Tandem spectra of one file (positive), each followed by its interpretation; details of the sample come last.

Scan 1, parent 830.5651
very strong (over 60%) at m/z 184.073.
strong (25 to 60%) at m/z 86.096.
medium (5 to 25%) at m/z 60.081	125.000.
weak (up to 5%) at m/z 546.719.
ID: Ion formula probably C46H82NNaO8P+. Eluted at 1.0 min.
Peak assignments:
  m/z 60.081 C3H10N+
  m/z 86.096 C5H12N+

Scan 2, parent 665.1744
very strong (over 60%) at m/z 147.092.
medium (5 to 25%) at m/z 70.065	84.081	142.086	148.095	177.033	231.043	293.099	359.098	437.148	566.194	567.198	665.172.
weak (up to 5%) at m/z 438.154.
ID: Low-mass fragments fit 147.092 C9H11N2+, 142.086 C7H12NO2+, 84.081 C5H10N+, 70.065 C4H8N+. No formula scored well. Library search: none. Eluted at 3.2 min.

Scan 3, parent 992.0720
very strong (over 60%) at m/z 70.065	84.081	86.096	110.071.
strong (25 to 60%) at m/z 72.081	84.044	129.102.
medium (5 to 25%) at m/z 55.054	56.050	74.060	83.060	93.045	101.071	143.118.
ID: Low-mass fragments fit 143.118 C7H15N2O+, 110.071 C5H8N3+, 101.071 C4H9N2O+, 93.045 C5H5N2+, 86.096 C5H12N+, 84.081 C5H10N+, 84.044 C4H6NO+, 83.060 C4H7N2+, 74.060 C3H8NO+, 72.081 C4H10N+, 70.065 C4H8N+, 56.050 C3H6N+, 55.054 C4H7+. No formula scored well. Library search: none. Eluted at 4.1 min.

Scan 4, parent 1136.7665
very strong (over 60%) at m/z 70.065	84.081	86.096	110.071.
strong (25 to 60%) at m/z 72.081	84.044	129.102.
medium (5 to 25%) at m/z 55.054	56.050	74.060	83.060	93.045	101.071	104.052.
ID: Low-mass fragments fit 110.071 C5H8N3+, 101.071 C4H9N2O+, 93.045 C5H5N2+, 86.096 C5H12N+, 84.081 C5H10N+, 84.044 C4H6NO+, 83.060 C4H7N2+, 74.060 C3H8NO+, 72.081 C4H10N+, 70.065 C4H8N+, 56.050 C3H6N+, 55.054 C4H7+. No formula scored well. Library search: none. Eluted at 4.2 min.

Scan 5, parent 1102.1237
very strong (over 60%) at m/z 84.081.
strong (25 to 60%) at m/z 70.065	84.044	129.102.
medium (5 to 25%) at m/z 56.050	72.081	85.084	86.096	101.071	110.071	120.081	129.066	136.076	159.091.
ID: Low-mass fragments fit 159.091 C10H11N2+, 129.066 C5H9N2O2+, 110.071 C5H8N3+, 101.071 C4H9N2O+, 86.096 C5H12N+, 84.081 C5H10N+, 84.044 C4H6NO+, 72.081 C4H10N+, 70.065 C4H8N+, 56.050 C3H6N+. No formula scored well. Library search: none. Eluted at 4.4 min.

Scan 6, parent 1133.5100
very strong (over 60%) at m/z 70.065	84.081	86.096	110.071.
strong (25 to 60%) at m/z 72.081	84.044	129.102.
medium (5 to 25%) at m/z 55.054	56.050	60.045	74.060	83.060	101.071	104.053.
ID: Low-mass fragments fit 110.071 C5H8N3+, 101.071 C4H9N2O+, 86.096 C5H12N+, 84.081 C5H10N+, 84.044 C4H6NO+, 83.060 C4H7N2+, 74.060 C3H8NO+, 72.081 C4H10N+, 70.065 C4H8N+, 60.045 C2H6NO+, 56.050 C3H6N+, 55.054 C4H7+. No formula scored well. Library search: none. Eluted at 4.5 min.

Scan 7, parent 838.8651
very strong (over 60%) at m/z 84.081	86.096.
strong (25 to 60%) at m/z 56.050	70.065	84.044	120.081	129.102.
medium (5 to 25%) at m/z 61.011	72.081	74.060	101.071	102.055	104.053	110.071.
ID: Low-mass fragments fit 110.071 C5H8N3+, 102.055 C4H8NO2+, 101.071 C4H9N2O+, 86.096 C5H12N+, 84.081 C5H10N+, 84.044 C4H6NO+, 74.060 C3H8NO+, 72.081 C4H10N+, 70.065 C4H8N+, 56.050 C3H6N+. No formula scored well. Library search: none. Eluted at 4.5 min.

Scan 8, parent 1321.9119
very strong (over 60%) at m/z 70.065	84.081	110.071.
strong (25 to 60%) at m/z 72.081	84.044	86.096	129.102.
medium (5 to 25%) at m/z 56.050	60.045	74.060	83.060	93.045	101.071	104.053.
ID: Low-mass fragments fit 110.071 C5H8N3+, 101.071 C4H9N2O+, 93.045 C5H5N2+, 86.096 C5H12N+, 84.081 C5H10N+, 84.044 C4H6NO+, 83.060 C4H7N2+, 74.060 C3H8NO+, 72.081 C4H10N+, 70.065 C4H8N+, 60.045 C2H6NO+, 56.050 C3H6N+. No formula scored well. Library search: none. Eluted at 4.5 min.

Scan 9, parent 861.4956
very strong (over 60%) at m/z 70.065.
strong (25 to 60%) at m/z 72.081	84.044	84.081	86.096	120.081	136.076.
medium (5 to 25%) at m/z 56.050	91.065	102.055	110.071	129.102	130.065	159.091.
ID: Low-mass fragments fit 159.091 C10H11N2+, 130.065 C9H8N+, 110.071 C5H8N3+, 102.055 C4H8NO2+, 86.096 C5H12N+, 84.081 C5H10N+, 84.044 C4H6NO+, 72.081 C4H10N+, 70.065 C4H8N+, 56.050 C3H6N+. No formula scored well. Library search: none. Eluted at 4.6 min.

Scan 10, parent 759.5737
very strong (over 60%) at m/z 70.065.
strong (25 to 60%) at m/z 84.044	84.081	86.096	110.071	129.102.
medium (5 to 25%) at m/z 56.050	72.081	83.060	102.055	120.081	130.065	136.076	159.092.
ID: Low-mass fragments fit 159.092 C10H11N2+, 130.065 C9H8N+, 110.071 C5H8N3+, 102.055 C4H8NO2+, 86.096 C5H12N+, 84.081 C5H10N+, 84.044 C4H6NO+, 83.060 C4H7N2+, 72.081 C4H10N+, 70.065 C4H8N+, 56.050 C3H6N+. Candidate ion formulas, none certain: C42H75N6O6+ (100% of fragment height). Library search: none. Eluted at 4.8 min.

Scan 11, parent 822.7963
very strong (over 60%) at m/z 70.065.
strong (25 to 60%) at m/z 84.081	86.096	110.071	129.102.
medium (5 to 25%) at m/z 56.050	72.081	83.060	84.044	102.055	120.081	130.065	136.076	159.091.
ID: Low-mass fragments fit 159.091 C10H11N2+, 130.065 C9H8N+, 110.071 C5H8N3+, 102.055 C4H8NO2+, 86.096 C5H12N+, 84.081 C5H10N+, 84.044 C4H6NO+, 83.060 C4H7N2+, 72.081 C4H10N+, 70.065 C4H8N+, 56.050 C3H6N+. No formula scored well. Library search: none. Eluted at 4.8 min.

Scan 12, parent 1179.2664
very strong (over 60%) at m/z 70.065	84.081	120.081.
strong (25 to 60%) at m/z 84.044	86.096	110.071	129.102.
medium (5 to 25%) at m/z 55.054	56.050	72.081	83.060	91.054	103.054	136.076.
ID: Low-mass fragments fit 110.071 C5H8N3+, 103.054 C8H7+, 91.054 C7H7+, 86.096 C5H12N+, 84.081 C5H10N+, 84.044 C4H6NO+, 83.060 C4H7N2+, 72.081 C4H10N+, 70.065 C4H8N+, 56.050 C3H6N+, 55.054 C4H7+. No formula scored well. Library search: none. Eluted at 4.8 min.

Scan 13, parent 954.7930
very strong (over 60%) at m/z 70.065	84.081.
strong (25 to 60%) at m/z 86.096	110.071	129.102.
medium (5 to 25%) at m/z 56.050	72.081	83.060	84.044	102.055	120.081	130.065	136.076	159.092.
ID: Low-mass fragments fit 159.092 C10H11N2+, 130.065 C9H8N+, 110.071 C5H8N3+, 102.055 C4H8NO2+, 86.096 C5H12N+, 84.081 C5H10N+, 84.044 C4H6NO+, 83.060 C4H7N2+, 72.081 C4H10N+, 70.065 C4H8N+, 56.050 C3H6N+. No formula scored well. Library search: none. Eluted at 4.8 min.

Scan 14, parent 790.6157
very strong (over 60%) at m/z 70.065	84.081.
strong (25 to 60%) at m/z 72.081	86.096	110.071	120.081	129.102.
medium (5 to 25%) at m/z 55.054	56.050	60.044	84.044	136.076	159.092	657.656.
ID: Low-mass fragments fit 159.092 C10H11N2+, 110.071 C5H8N3+, 86.096 C5H12N+, 84.081 C5H10N+, 84.044 C4H6NO+, 72.081 C4H10N+, 70.065 C4H8N+, 60.044 C2H6NO+, 56.050 C3H6N+, 55.054 C4H7+. No formula scored well. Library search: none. Eluted at 4.8 min.

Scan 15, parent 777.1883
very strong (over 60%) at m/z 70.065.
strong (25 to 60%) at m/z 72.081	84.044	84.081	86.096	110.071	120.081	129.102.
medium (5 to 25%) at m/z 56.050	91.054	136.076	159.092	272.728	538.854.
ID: Low-mass fragments fit 159.092 C10H11N2+, 110.071 C5H8N3+, 91.054 C7H7+, 86.096 C5H12N+, 84.081 C5H10N+, 84.044 C4H6NO+, 72.081 C4H10N+, 70.065 C4H8N+, 56.050 C3H6N+. No formula scored well. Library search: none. Eluted at 4.8 min.

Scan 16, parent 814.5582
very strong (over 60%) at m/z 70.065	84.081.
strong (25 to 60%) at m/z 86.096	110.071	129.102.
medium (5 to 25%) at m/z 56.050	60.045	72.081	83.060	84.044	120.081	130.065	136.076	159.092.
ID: Low-mass fragments fit 159.092 C10H11N2+, 130.065 C9H8N+, 110.071 C5H8N3+, 86.096 C5H12N+, 84.081 C5H10N+, 84.044 C4H6NO+, 83.060 C4H7N2+, 72.081 C4H10N+, 70.065 C4H8N+, 60.045 C2H6NO+, 56.050 C3H6N+. No formula scored well. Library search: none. Eluted at 4.9 min.

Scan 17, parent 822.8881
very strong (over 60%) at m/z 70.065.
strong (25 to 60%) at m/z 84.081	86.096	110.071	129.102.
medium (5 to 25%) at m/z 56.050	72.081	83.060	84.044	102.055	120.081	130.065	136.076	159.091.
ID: Low-mass fragments fit 159.091 C10H11N2+, 130.065 C9H8N+, 110.071 C5H8N3+, 102.055 C4H8NO2+, 86.096 C5H12N+, 84.081 C5H10N+, 84.044 C4H6NO+, 83.060 C4H7N2+, 72.081 C4H10N+, 70.065 C4H8N+, 56.050 C3H6N+. No formula scored well. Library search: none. Eluted at 4.9 min.

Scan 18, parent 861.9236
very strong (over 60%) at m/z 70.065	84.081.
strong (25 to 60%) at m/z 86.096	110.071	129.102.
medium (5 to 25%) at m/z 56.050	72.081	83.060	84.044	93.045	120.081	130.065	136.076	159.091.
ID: Low-mass fragments fit 159.091 C10H11N2+, 130.065 C9H8N+, 110.071 C5H8N3+, 93.045 C5H5N2+, 86.096 C5H12N+, 84.081 C5H10N+, 84.044 C4H6NO+, 83.060 C4H7N2+, 72.081 C4H10N+, 70.065 C4H8N+, 56.050 C3H6N+. No formula scored well. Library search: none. Eluted at 4.9 min.

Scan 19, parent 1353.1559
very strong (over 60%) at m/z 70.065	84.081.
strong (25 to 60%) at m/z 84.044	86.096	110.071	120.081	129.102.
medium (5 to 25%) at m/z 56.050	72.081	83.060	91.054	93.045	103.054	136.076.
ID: Low-mass fragments fit 110.071 C5H8N3+, 103.054 C8H7+, 93.045 C5H5N2+, 91.054 C7H7+, 86.096 C5H12N+, 84.081 C5H10N+, 84.044 C4H6NO+, 83.060 C4H7N2+, 72.081 C4H10N+, 70.065 C4H8N+, 56.050 C3H6N+. No formula scored well. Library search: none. Eluted at 4.9 min.

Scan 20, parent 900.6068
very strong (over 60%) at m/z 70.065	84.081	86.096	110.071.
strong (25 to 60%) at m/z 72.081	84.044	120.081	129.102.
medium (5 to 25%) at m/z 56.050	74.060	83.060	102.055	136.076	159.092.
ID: Low-mass fragments fit 159.092 C10H11N2+, 110.071 C5H8N3+, 102.055 C4H8NO2+, 86.096 C5H12N+, 84.081 C5H10N+, 84.044 C4H6NO+, 83.060 C4H7N2+, 74.060 C3H8NO+, 72.081 C4H10N+, 70.065 C4H8N+, 56.050 C3H6N+. No formula scored well. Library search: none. Eluted at 4.9 min.

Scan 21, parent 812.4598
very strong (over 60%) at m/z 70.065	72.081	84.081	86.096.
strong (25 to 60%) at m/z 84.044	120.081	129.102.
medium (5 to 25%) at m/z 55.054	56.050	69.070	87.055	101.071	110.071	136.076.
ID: Low-mass fragments fit 110.071 C5H8N3+, 101.071 C4H9N2O+, 87.055 C3H7N2O+, 86.096 C5H12N+, 84.081 C5H10N+, 84.044 C4H6NO+, 72.081 C4H10N+, 70.065 C4H8N+, 69.070 C5H9+, 56.050 C3H6N+, 55.054 C4H7+. No formula scored well. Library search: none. Eluted at 4.9 min.

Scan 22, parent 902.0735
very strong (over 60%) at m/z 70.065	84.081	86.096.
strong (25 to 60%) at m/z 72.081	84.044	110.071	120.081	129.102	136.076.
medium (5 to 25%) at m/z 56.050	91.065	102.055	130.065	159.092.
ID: Low-mass fragments fit 159.092 C10H11N2+, 130.065 C9H8N+, 110.071 C5H8N3+, 102.055 C4H8NO2+, 86.096 C5H12N+, 84.081 C5H10N+, 84.044 C4H6NO+, 72.081 C4H10N+, 70.065 C4H8N+, 56.050 C3H6N+. No formula scored well. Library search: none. Eluted at 4.9 min.

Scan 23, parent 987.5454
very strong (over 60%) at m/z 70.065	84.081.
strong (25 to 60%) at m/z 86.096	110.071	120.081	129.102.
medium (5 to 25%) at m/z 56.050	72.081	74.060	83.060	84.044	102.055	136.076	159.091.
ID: Ion formula probably C45H76N10NaO13+. Another ion of the same compound would help confirm this. Eluted at 4.9 min.
Peak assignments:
  m/z 56.050 C3H6N+
  m/z 70.065 C4H8N+
  m/z 72.081 C4H10N+
  m/z 74.060 C3H8NO+
  m/z 83.060 C4H7N2+
  m/z 84.044 C4H6NO+
  m/z 84.081 C5H10N+
  m/z 86.096 C5H12N+
  m/z 102.055 C4H8NO2+
  m/z 110.071 C5H8N3+
  m/z 159.091 C10H11N2+

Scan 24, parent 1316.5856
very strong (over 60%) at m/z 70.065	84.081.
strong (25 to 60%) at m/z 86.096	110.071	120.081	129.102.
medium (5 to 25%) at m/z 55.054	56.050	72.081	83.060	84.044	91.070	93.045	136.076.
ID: Low-mass fragments fit 110.071 C5H8N3+, 93.045 C5H5N2+, 86.096 C5H12N+, 84.081 C5H10N+, 84.044 C4H6NO+, 83.060 C4H7N2+, 72.081 C4H10N+, 70.065 C4H8N+, 56.050 C3H6N+, 55.054 C4H7+. No formula scored well. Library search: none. Eluted at 4.9 min.

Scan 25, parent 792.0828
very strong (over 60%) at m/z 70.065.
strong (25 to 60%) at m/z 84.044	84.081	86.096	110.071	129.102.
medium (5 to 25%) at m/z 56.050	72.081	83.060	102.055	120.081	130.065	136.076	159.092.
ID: Low-mass fragments fit 159.092 C10H11N2+, 130.065 C9H8N+, 110.071 C5H8N3+, 102.055 C4H8NO2+, 86.096 C5H12N+, 84.081 C5H10N+, 84.044 C4H6NO+, 83.060 C4H7N2+, 72.081 C4H10N+, 70.065 C4H8N+, 56.050 C3H6N+. No formula scored well. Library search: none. Eluted at 4.9 min.

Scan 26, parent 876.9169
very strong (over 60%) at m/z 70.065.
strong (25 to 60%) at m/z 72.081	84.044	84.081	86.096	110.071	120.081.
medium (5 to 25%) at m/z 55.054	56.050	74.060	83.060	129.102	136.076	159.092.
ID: Low-mass fragments fit 159.092 C10H11N2+, 110.071 C5H8N3+, 86.096 C5H12N+, 84.081 C5H10N+, 84.044 C4H6NO+, 83.060 C4H7N2+, 74.060 C3H8NO+, 72.081 C4H10N+, 70.065 C4H8N+, 56.050 C3H6N+, 55.054 C4H7+. No formula scored well. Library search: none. Eluted at 5.0 min.

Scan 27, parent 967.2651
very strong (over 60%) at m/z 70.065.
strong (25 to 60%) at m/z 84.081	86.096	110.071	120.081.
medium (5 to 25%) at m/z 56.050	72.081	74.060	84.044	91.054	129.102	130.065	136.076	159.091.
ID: Low-mass fragments fit 159.091 C10H11N2+, 130.065 C9H8N+, 110.071 C5H8N3+, 91.054 C7H7+, 86.096 C5H12N+, 84.081 C5H10N+, 84.044 C4H6NO+, 74.060 C3H8NO+, 72.081 C4H10N+, 70.065 C4H8N+, 56.050 C3H6N+. No formula scored well. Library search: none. Eluted at 5.0 min.

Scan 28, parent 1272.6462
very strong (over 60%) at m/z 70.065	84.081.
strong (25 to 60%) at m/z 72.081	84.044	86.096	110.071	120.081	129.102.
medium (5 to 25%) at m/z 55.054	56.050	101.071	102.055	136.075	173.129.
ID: Ion formula probably C58H90N13O19+. Eluted at 5.0 min.
Peak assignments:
  m/z 55.054 C4H7+
  m/z 56.050 C3H6N+
  m/z 70.065 C4H8N+
  m/z 72.081 C4H10N+
  m/z 84.044 C4H6NO+
  m/z 84.081 C5H10N+
  m/z 86.096 C5H12N+
  m/z 101.071 C4H9N2O+
  m/z 102.055 C4H8NO2+
  m/z 110.071 C5H8N3+
  m/z 173.129 C8H17N2O2+

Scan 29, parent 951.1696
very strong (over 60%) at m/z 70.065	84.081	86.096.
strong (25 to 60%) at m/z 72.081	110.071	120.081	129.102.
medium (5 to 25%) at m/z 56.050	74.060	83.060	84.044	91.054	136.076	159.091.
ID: Low-mass fragments fit 159.091 C10H11N2+, 110.071 C5H8N3+, 91.054 C7H7+, 86.096 C5H12N+, 84.081 C5H10N+, 84.044 C4H6NO+, 83.060 C4H7N2+, 74.060 C3H8NO+, 72.081 C4H10N+, 70.065 C4H8N+, 56.050 C3H6N+. No formula scored well. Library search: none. Eluted at 5.0 min.

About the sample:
Organism or sample type: Mus musculus
Acquired on: Q Exactive
Study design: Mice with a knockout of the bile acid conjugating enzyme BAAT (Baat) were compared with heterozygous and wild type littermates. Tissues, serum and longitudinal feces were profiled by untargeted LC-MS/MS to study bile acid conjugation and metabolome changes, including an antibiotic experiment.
Material: liver
Extract: 70% methanol
Title: BAAT knockout mouse metabolome
